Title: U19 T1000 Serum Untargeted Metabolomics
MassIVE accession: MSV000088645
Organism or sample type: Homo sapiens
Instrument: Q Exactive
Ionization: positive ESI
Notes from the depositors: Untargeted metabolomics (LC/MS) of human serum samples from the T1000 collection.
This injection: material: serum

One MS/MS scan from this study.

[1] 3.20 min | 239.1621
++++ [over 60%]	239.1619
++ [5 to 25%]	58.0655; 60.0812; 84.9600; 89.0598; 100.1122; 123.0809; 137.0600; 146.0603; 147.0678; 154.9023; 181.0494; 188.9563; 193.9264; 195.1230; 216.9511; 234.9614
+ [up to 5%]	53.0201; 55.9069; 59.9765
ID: The ion is C12H24NaO3+. Another ion of the same compound would help confirm this.
